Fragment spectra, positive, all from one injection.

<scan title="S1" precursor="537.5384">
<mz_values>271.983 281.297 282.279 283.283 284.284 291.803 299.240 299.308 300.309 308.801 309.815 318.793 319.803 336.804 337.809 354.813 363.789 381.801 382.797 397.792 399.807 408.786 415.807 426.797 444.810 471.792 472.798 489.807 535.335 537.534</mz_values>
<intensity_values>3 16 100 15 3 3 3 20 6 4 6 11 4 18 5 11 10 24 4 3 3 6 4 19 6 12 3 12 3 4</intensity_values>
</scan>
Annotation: [M+H]+ of C34H68N2O2; a weak lead is N-[2-(hexadecanoylamino)ethyl]hexadecanamide, CCCCCCCCCCCCCCCC(=O)NCCNC(=O)CCCCCCCCCCCCCCC or something close to it. Class: Fatty Acyls. Eluted at 680 s.
Peak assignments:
- 281.297 C18H37N2+
- 282.279 C18H36NO+
- 299.308 C18H39N2O+
- 537.534 C34H69N2O2+ precursor
Candidates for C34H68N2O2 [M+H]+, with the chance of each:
- N-[2-(hexadecanoylamino)ethyl]hexadecanamide, CCCCCCCCCCCCCCCC(=O)NCCNC(=O)CCCCCCCCCCCCCCC: 65%
- other: 35%

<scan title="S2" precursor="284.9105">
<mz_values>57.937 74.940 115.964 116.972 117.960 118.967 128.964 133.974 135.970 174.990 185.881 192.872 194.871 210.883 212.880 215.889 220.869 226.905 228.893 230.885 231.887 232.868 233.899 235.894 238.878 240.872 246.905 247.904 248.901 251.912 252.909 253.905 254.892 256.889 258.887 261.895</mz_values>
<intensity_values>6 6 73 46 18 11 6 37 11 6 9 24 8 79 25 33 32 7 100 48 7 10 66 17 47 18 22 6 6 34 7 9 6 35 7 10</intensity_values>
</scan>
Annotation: Likely inorganic or metal-containing ion. Eluted at 683 s.

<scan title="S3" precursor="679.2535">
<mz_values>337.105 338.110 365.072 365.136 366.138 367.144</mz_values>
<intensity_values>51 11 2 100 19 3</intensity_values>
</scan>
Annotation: Candidate ion formulas, none certain: C33H43O15+, score 0.08. Eluted at 685 s.

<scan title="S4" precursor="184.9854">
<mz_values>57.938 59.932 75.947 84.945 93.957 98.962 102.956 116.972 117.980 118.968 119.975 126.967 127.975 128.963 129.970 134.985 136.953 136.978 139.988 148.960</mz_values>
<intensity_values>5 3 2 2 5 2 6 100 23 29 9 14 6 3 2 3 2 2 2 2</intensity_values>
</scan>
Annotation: Likely inorganic or metal-containing ion. Eluted at 699 s.

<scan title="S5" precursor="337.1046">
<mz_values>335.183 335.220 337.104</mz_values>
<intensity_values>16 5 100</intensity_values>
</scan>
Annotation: Ion formula probably C27H13+. May be an in-source fragment. Eluted at 709 s.

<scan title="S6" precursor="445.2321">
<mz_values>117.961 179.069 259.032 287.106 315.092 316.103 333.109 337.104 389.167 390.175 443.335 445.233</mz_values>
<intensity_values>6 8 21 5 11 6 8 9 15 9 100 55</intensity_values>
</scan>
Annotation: Ion formula probably C20H39NaO7P+. Some main peaks are unassigned, so the spectrum may be mixed. Eluted at 716 s.

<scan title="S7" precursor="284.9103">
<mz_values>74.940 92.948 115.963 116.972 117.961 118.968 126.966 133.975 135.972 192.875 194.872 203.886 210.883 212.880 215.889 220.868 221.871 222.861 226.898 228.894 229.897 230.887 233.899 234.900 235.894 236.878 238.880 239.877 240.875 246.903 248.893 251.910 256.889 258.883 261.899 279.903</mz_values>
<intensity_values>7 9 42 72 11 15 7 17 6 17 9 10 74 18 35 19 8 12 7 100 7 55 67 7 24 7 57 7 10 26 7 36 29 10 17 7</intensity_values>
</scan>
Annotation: Likely inorganic or metal-containing ion. Eluted at 718 s.

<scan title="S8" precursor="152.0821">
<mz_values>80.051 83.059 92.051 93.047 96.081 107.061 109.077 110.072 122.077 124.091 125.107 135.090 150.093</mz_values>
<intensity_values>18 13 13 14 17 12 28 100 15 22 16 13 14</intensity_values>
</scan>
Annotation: Ion C7H10N3O+, likely [M+H]+ of C7H9N3O; structure open. Eluted at 726 s.
Peak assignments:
- 80.051 C5H6N+
- 83.059 C4H7N2+
- 92.051 C6H6N+
- 96.081 C6H10N+
- 107.061 C6H7N2+
- 109.077 C6H9N2+
- 110.072 C5H8N3+

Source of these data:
Organism: Homo sapiens
Acquired on: maXis
Preparation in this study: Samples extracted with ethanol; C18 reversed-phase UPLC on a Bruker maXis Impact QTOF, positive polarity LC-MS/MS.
Sample metadata: method: C18 RP-UPLC maXis Impact positive mode; clinical group: healthy late preterm infant; material: feces
Keywords: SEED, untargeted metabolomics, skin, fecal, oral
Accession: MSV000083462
